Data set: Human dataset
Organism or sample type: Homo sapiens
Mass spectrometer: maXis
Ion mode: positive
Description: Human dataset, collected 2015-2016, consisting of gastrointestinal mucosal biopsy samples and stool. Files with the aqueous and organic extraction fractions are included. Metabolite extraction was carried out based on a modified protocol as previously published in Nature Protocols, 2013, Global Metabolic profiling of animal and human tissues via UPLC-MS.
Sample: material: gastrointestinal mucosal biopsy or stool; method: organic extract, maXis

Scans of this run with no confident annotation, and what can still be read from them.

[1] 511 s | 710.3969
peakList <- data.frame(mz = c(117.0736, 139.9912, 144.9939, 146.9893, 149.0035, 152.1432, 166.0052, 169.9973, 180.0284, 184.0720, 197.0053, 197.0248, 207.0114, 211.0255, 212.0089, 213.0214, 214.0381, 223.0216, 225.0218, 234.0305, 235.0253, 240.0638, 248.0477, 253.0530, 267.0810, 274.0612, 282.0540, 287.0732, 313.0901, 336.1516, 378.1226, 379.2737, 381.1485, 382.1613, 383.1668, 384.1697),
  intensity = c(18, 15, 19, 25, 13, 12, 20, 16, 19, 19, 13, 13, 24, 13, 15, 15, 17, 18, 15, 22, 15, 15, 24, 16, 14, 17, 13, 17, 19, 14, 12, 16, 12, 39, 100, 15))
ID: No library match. No formula scored well. By mass alone: 152.1432 C10H18N+.

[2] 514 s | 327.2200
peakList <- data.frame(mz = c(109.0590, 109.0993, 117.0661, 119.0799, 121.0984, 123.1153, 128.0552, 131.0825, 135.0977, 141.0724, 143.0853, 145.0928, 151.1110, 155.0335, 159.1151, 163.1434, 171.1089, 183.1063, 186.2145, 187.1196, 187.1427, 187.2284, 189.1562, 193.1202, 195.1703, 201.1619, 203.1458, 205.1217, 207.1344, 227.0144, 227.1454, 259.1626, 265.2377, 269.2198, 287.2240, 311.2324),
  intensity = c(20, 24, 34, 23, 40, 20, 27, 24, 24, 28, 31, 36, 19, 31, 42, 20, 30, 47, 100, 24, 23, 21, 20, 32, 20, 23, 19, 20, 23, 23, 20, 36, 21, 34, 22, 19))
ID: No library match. No formula scored well.

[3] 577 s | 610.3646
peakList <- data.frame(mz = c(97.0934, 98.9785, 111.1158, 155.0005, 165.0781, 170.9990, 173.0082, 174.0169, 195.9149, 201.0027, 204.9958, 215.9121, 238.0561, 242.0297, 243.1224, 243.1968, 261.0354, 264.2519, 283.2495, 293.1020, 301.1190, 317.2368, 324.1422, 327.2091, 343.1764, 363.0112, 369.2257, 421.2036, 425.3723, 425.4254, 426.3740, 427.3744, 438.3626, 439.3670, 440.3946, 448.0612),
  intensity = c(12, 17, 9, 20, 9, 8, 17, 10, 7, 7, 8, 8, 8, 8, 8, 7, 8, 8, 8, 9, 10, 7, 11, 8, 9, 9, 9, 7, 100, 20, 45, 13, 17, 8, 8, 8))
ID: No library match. No formula scored well. By mass alone: 111.1158 C8H15+.

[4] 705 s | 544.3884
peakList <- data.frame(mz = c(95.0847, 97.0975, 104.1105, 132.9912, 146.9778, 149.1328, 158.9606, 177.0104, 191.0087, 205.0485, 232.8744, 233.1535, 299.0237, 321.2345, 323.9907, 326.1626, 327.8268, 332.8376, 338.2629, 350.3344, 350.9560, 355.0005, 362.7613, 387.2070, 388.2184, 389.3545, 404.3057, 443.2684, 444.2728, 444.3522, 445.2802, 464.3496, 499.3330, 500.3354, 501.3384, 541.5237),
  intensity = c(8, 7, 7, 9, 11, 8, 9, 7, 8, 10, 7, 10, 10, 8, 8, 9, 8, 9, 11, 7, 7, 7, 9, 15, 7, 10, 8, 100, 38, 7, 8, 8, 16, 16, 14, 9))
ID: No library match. No formula scored well. Losses from the precursor: C2H7N to 499.3330. By mass alone: 149.1328 C11H17+.

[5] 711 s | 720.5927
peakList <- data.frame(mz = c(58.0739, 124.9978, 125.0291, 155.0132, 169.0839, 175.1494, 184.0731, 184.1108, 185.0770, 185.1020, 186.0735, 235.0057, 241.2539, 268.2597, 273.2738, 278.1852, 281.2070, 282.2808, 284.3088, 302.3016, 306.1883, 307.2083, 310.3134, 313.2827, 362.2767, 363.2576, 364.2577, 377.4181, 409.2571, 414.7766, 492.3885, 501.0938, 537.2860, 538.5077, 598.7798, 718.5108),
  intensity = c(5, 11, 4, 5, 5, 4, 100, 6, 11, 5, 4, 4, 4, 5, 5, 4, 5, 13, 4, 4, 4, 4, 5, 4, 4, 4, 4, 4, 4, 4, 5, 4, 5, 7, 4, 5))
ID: A weak lead: PC O-32:0, C40H82NO7P, [M+H]+.
Peak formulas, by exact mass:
  364.2577: C18H39NO4P+
  184.1108: C13H14N+
  184.0731: C5H15NO4P+

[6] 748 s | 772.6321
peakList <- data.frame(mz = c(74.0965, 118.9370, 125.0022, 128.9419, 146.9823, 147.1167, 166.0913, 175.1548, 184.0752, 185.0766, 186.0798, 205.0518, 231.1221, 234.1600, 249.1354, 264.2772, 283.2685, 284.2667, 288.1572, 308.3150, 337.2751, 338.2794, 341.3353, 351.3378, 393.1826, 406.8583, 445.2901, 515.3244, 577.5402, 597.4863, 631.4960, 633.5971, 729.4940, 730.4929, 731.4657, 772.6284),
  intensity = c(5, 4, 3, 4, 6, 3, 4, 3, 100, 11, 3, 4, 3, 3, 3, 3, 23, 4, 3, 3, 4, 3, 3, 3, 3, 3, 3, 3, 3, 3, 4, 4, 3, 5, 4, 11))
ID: A weak lead: SM 38:3;O2, C43H83N2O6P, [M+NH4]+.
Peak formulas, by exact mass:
  772.6284: C43H87N3O6P+ precursor
  184.0752: C12H10NO+
  74.0965: C4H12N+
